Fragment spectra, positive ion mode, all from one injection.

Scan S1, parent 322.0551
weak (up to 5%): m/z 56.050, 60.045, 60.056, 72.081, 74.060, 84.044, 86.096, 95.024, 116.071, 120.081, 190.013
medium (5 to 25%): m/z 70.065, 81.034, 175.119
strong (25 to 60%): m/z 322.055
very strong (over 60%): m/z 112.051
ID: By mass alone: 112.051 C4H6N3O+, 81.034 C5H5O+, 70.065 C4H8N+. No confident formula. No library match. tR 0.5 min.

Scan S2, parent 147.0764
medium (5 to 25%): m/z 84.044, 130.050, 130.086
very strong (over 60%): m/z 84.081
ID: Composition C5H11N2O3+; not identified further. Possibly formed in the source. tR 0.5 min.

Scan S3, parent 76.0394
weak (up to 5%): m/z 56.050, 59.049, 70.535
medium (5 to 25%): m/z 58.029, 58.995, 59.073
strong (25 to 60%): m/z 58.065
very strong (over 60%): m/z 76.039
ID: Ion C2H6NO2+, likely [M+H]+ of C2H5NO2; structure open. tR 0.4 min.

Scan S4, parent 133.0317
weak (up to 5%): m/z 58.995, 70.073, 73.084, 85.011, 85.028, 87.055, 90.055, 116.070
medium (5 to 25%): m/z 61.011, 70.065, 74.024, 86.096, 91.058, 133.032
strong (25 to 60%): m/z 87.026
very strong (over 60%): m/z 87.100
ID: Precursor loses CH2O2 to 87.026. No confident formula. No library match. tR 0.5 min.

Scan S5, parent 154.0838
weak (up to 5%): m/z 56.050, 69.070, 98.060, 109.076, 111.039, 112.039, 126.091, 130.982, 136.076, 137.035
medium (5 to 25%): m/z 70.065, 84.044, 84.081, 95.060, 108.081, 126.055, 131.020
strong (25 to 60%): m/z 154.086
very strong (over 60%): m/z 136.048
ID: Ion C8H12NO2+, likely [M+H]+ of C8H11NO2; structure open. tR 0.5 min.

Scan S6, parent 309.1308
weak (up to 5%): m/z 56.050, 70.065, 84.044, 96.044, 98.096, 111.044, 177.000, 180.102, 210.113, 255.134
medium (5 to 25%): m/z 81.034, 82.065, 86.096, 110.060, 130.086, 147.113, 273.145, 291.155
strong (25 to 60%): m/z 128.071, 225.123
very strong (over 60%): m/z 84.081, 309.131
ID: By mass alone: 147.113 C6H15N2O2+, 130.086 C6H12NO2+, 128.071 C6H10NO2+, 110.060 C6H8NO+, 86.096 C5H12N+, 84.081 C5H10N+, 82.065 C5H8N+, 81.034 C5H5O+. Often a marker: 84.081 (lysine or pipecolate immonium); isomers are possible. Tentative formulas, best first: C12H17N6O4+ (score 0.17, explains 80%). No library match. tR 0.4 min.

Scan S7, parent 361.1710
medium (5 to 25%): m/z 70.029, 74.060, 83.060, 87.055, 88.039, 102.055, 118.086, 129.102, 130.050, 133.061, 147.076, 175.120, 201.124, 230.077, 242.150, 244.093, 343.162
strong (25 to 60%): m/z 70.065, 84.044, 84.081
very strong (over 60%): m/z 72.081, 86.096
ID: [M+H]+ of C14H24N4O7; a weak lead is Asp-Gln-Val, CC(C)C(NC(=O)C(CCC(N)=O)NC(=O)C(N)CC(=O)O)C(=O)O or something close to it. tR 0.5 min.
Fragment ions: 343.162 C14H23N4O6+ loss of H2O; 244.093 C9H14N3O5+; 242.150 C11H20N3O3+; 230.077 C8H12N3O5+; 201.124 C9H17N2O3+; 147.076 C5H11N2O3+; 133.061 C4H9N2O3+; 130.050 C5H8NO3+; 129.102 C6H13N2O+; 118.086 C5H12NO2+; 102.055 C4H8NO2+; 88.039 C3H6NO2+; 87.055 C3H7N2O+; 86.096 C5H12N+; 84.081 C5H10N+; 84.044 C4H6NO+; 83.060 C4H7N2+; 74.060 C3H8NO+; 72.081 C4H10N+; 70.065 C4H8N+; 70.029 C3H4NO+

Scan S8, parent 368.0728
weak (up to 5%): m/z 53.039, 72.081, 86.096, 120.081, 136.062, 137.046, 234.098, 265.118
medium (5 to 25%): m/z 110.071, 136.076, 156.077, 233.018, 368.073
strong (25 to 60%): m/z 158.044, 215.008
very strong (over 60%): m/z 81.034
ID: Tentatively COP(=O)(O)OCC1OC(n2cnc3c(N)ncnc32)CC1O (C11H16N5O6P, [M+Na]+). Likely class: Purine nucleotides. tR 0.5 min.
Chance of each structure for C11H16N5O6P [M+Na]+: COP(=O)(O)OCC1OC(n2cnc3c(N)ncnc32)CC1O (61%); not listed (39%)
Fragment ions: 368.073 C11H16N5NaO6P+ precursor; 158.044 C5H5N5Na+; 156.077 C6H10N3O2+; 137.046 C5H5N4O+; 136.076 C8H10NO+; 110.071 C5H8N3+; 86.096 C5H12N+; 81.034 C5H5O+

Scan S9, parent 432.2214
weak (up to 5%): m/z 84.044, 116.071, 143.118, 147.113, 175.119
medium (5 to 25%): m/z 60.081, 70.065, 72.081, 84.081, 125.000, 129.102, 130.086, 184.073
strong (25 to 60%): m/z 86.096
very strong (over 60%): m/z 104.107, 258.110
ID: By mass alone: 130.086 C6H12NO2+, 129.102 C6H13N2O+, 104.107 C5H14NO+, 86.096 C5H12N+, 84.081 C5H10N+, 72.081 C4H10N+, 70.065 C4H8N+, 60.081 C3H10N+. Often a marker: 104.107 (choline), 84.081 (lysine or pipecolate immonium); isomers are possible. No confident formula. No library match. tR 0.4 min.

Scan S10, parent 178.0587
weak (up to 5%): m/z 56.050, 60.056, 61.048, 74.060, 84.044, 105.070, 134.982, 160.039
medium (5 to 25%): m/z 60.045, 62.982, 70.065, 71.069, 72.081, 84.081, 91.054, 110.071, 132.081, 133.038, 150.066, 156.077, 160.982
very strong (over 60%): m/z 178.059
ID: Ion formula probably C6H9N3NaO2+. tR 0.5 min.

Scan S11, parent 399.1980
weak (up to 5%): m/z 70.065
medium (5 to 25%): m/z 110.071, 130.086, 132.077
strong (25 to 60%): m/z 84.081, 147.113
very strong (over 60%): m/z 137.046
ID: By mass alone: 147.113 C6H15N2O2+, 137.046 C5H5N4O+, 130.086 C6H12NO2+, 110.071 C5H8N3+, 84.081 C5H10N+. Often a marker: 84.081 (lysine or pipecolate immonium); isomers are possible. Tentative formulas, best first: C16H27N6O6+ (score 0.16, explains 98%). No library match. tR 0.4 min.

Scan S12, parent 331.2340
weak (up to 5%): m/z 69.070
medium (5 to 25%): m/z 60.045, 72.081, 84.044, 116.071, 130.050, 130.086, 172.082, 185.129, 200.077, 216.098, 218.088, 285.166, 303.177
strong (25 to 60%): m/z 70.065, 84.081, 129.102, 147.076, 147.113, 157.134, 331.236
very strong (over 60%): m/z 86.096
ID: [M+H]+ of C15H30N4O4; a weak lead is alanylisoleucyllysine, CCC(C)C(NC(=O)C(C)N)C(=O)NC(CCCCN)C(=O)O or something close to it. Likely class: Polypeptides. tR 0.4 min.
Chance of each structure for C15H30N4O4 [M+H]+: alanylisoleucyllysine, CCC(C)C(NC(=O)C(C)N)C(=O)NC(CCCCN)C(=O)O (8%); alanylleucyllysine, CC(C)CC(NC(=O)C(C)N)C(=O)NC(CCCCN)C(=O)O (6%); not listed (86%)
Fragment ions: 331.236 C15H31N4O4+ precursor; 216.098 C8H14N3O4+; 185.129 C9H17N2O2+; 157.134 C8H17N2O+; 147.113 C6H15N2O2+; 147.076 C5H11N2O3+; 130.086 C6H12NO2+; 130.050 C5H8NO3+; 129.102 C6H13N2O+; 116.071 C5H10NO2+; 86.096 C5H12N+; 84.081 C5H10N+; 84.044 C4H6NO+; 72.081 C4H10N+; 70.065 C4H8N+; 69.070 C5H9+; 60.045 C2H6NO+

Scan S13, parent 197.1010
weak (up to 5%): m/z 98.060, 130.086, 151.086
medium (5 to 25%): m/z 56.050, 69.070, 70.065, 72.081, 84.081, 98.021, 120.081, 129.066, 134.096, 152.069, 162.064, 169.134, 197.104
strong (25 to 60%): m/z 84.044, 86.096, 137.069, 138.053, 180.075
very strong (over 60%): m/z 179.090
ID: [M+Na]+ of C6H14N4O2, probably Arginine, NC(N)=NCCCC(N)C(=O)O. Likely class: Carboxylic acids and derivatives. tR 0.5 min.
Chance of each structure for C6H14N4O2 [M+Na]+: Arginine, NC(N)=NCCCC(N)C(=O)O (78%); not listed (22%)
Fragment ions: 180.075 C6H11N3NaO2+ loss of NH3; 179.090 C6H12N4NaO+ loss of H2O; 138.053 C5H9NNaO2+ loss of CH5N3; 137.069 C5H10N2NaO+ loss of CH4N2O; 129.066 C5H9N2O2+ loss of CH5N2Na; 98.060 C5H8NO+ loss of CH6N3NaO; 98.021 C2H5NNaO2+ loss of C4H9N3; 86.096 C5H12N+; 84.081 C5H10N+; 84.044 C4H6NO+; 72.081 C4H10N+; 70.065 C4H8N+; 56.050 C3H6N+

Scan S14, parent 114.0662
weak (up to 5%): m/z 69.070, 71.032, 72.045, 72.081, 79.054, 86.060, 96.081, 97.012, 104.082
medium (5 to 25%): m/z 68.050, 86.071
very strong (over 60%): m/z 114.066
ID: Composition C4H8N3O+; not identified further. tR 0.5 min.

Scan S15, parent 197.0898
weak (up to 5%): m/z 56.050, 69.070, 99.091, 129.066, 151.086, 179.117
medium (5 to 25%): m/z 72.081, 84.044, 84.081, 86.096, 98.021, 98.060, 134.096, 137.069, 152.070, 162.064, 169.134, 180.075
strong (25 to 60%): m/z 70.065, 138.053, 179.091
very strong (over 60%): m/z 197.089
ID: Ion formula probably C7H14N2NaO3+. Likely class: Carboxylic acids and derivatives. tR 0.4 min.
Fragment ions: 197.089 C7H14N2NaO3+ precursor; 138.053 C5H9NNaO2+ loss of C2H5NO; 137.069 C5H10N2NaO+ loss of C2H4O2; 129.066 C5H9N2O2+ loss of C2H5NaO; 99.091 C5H11N2+ loss of C2H3NaO3; 98.060 C5H8NO+ loss of C2H6NNaO2; 98.021 C2H5NNaO2+ loss of C5H9NO; 86.096 C5H12N+; 84.081 C5H10N+; 84.044 C4H6NO+; 72.081 C4H10N+; 70.065 C4H8N+; 69.070 C5H9+; 56.050 C3H6N+

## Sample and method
Species: Mus musculus
Acquired on: Q Exactive
Time: 12 days post infection
Treatment: Trypanosoma cruzi infection
Method: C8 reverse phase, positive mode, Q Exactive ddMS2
Material: small intestine contents
Data set: Mice GIMap Small-Intestine Positive
